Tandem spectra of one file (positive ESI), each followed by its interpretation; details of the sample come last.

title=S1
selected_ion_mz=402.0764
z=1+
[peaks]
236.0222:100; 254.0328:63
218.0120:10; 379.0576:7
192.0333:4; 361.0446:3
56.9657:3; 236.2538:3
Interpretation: Tentative formulas, best first: C18H16N3O6S+, score 0.27. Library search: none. Observed at 16.8 min.

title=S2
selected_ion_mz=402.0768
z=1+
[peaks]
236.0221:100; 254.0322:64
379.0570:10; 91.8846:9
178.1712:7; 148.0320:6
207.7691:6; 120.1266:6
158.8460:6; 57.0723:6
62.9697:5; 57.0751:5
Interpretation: Tentative formulas, best first: C18H16N3O6S+, score 0.09. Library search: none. Observed at 16.7 min.

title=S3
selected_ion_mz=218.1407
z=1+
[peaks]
150.0770:100 = C6H8N5+; 162.0769:58 = C7H8N5+
69.0706:15 = C5H9+; 218.1394:15 = C11H16N5+ precursor
Interpretation: Tentatively 9-methyl-N-(3-methylbut-2-enyl)purin-6-amine, CC(C)=CCNc1ncnc2c1ncn2C (C11H15N5, [M+H]+). Observed at 16.4 min.
Chance of each structure for C11H15N5 [M+H]+: 9-methyl-N-(3-methylbut-2-enyl)purin-6-amine, CC(C)=CCNc1ncnc2c1ncn2C: 51%; CC(C)=CCNc1ncnc2c1cnn2C: 7%; 7-methyl-N-(3-methylbut-2-enyl)purin-6-amine, CC(C)=CCNc1ncnc2ncn(C)c12: 7%; not listed: 35%

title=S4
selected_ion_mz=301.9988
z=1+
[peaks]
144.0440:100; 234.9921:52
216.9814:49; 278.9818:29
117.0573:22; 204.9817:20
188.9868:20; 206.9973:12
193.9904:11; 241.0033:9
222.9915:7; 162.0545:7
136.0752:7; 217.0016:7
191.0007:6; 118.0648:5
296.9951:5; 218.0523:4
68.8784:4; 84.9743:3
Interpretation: Tentative formulas, best first: C12H10Cl2NO4+, score 0.09. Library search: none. Observed at 16.7 min.

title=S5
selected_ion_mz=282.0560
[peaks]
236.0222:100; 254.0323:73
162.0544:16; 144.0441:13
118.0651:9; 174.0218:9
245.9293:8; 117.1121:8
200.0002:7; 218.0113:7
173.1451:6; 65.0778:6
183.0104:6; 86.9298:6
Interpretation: Fragments with one fitting formula: 118.0651 C8H8N+, 117.1121 C4H13N4+. No confident formula. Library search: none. Observed at 16.7 min.

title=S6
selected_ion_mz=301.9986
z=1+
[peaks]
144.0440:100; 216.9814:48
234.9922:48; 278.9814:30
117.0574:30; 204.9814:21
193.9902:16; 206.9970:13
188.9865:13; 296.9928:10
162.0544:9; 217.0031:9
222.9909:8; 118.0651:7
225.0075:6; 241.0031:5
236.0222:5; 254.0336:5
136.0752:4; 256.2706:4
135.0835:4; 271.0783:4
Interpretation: Fragments with one fitting formula: 118.0651 C8H8N+. Tentative formulas, best first: C12H10Cl2NO4+, score 0.19. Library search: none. Observed at 16.8 min.

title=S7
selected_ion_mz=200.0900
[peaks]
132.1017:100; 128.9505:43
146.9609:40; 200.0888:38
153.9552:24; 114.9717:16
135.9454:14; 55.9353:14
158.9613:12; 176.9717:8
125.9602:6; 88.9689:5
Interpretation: Reads as inorganic or metal-containing ion. Observed at 16.2 min.

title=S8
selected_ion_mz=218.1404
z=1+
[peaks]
150.0770:100 = C6H8N5+; 162.0769:62 = C7H8N5+
69.0705:15 = C5H9+; 218.1393:15 = C11H16N5+ precursor
Interpretation: Tentatively 9-methyl-N-(3-methylbut-2-enyl)purin-6-amine, CC(C)=CCNc1ncnc2c1ncn2C (C11H15N5, [M+H]+). Observed at 16.7 min.
Chance of each structure for C11H15N5 [M+H]+: 9-methyl-N-(3-methylbut-2-enyl)purin-6-amine, CC(C)=CCNc1ncnc2c1ncn2C: 51%; CC(C)=CCNc1ncnc2c1cnn2C: 7%; 7-methyl-N-(3-methylbut-2-enyl)purin-6-amine, CC(C)=CCNc1ncnc2ncn(C)c12: 7%; not listed: 35%

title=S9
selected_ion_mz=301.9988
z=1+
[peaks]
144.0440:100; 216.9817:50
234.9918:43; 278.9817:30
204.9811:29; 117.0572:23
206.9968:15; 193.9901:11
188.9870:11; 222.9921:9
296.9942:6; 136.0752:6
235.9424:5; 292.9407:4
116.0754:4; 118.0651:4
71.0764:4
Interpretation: Tentative formulas, best first: C12H10Cl2NO4+, score 0.20. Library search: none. Observed at 16.7 min.

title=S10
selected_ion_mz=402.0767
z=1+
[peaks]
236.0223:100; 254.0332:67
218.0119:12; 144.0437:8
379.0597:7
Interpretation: Tentative formulas, best first: C18H16N3O6S+, score 0.23. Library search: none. Observed at 16.9 min.

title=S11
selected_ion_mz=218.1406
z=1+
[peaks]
150.0770:100 = C6H8N5+; 162.0769:67 = C7H8N5+
69.0706:16 = C5H9+; 218.1392:15 = C11H16N5+ precursor
Interpretation: Tentatively 9-methyl-N-(3-methylbut-2-enyl)purin-6-amine, CC(C)=CCNc1ncnc2c1ncn2C (C11H15N5, [M+H]+). Observed at 16.7 min.
Chance of each structure for C11H15N5 [M+H]+: 9-methyl-N-(3-methylbut-2-enyl)purin-6-amine, CC(C)=CCNc1ncnc2c1ncn2C: 51%; CC(C)=CCNc1ncnc2c1cnn2C: 7%; 7-methyl-N-(3-methylbut-2-enyl)purin-6-amine, CC(C)=CCNc1ncnc2ncn(C)c12: 7%; not listed: 35%

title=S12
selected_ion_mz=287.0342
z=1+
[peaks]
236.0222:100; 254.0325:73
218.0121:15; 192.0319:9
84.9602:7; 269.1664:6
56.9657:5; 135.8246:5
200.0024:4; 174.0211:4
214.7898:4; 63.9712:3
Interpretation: Tentative formulas, best first: C11H12O7P+, score 0.20. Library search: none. Observed at 16.7 min.

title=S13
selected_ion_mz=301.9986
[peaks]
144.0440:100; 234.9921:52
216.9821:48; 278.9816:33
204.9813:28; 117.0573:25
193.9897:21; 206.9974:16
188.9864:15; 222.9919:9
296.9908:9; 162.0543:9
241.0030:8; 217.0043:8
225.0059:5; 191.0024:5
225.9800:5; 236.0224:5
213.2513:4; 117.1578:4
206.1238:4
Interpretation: Tentative formulas, best first: C12H10Cl2NO4+, score 0.18. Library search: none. Observed at 16.8 min.

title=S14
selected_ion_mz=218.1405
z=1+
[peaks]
150.0770:100 = C6H8N5+; 162.0769:65 = C7H8N5+
69.0706:17 = C5H9+; 218.1396:14 = C11H16N5+ precursor
Interpretation: Tentatively 9-methyl-N-(3-methylbut-2-enyl)purin-6-amine, CC(C)=CCNc1ncnc2c1ncn2C (C11H15N5, [M+H]+). Observed at 16.7 min.
Chance of each structure for C11H15N5 [M+H]+: 9-methyl-N-(3-methylbut-2-enyl)purin-6-amine, CC(C)=CCNc1ncnc2c1ncn2C: 50%; CC(C)=CCNc1ncnc2c1cnn2C: 7%; 7-methyl-N-(3-methylbut-2-enyl)purin-6-amine, CC(C)=CCNc1ncnc2ncn(C)c12: 7%; not listed: 36%

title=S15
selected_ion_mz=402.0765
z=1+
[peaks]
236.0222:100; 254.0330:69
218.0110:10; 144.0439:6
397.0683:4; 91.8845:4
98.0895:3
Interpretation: Tentative formulas, best first: C18H16N3O6S+, score 0.31. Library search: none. Observed at 16.9 min.

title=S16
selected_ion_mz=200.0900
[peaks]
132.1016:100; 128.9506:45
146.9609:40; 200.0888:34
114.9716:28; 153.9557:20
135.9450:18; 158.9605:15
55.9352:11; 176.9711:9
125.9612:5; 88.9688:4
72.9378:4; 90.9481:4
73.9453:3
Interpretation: Reads as inorganic or metal-containing ion. Observed at 16.3 min.

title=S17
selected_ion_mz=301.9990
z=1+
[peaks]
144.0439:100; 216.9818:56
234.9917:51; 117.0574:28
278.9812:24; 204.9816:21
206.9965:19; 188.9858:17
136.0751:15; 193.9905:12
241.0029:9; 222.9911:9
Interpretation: Tentative formulas, best first: C12H10Cl2NO4+, score 0.11. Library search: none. Observed at 16.6 min.

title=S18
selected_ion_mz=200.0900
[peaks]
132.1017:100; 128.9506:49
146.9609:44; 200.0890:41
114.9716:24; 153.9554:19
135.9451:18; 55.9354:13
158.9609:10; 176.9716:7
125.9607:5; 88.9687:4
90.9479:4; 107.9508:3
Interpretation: Reads as inorganic or metal-containing ion. Observed at 16.2 min.

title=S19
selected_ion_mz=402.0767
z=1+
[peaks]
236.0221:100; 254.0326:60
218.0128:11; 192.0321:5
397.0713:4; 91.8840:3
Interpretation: Tentative formulas, best first: C18H16N3O6S+, score 0.27. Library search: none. Observed at 16.8 min.

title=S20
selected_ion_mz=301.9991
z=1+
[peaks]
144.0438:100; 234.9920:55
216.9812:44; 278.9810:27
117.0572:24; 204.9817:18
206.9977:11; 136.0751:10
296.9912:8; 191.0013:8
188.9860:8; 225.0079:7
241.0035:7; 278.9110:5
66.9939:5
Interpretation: Tentative formulas, best first: C12H10Cl2NO4+, score 0.09. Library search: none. Observed at 16.6 min.

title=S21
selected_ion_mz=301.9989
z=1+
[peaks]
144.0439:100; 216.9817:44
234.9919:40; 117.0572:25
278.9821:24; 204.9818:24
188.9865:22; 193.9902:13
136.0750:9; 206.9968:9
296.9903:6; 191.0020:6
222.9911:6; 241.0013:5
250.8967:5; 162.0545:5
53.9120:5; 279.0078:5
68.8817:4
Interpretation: Tentative formulas, best first: C12H10Cl2NO4+, score 0.19. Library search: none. Observed at 16.7 min.

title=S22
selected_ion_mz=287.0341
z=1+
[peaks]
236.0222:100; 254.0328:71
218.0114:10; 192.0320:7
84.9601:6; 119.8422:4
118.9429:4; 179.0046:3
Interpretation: Tentative formulas, best first: C10H11N2O6S+, score 0.65. Top candidate: [M+H]+ of C10H10N2O6S. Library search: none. Observed at 16.7 min.

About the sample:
Organism: Streptomyces coelicolor
Instrument: Diones UltiMate 3000
Preparation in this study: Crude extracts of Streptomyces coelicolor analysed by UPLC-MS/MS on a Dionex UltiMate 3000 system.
Study: Streptomyces data August 2019
Keywords: Streptomyces
Repository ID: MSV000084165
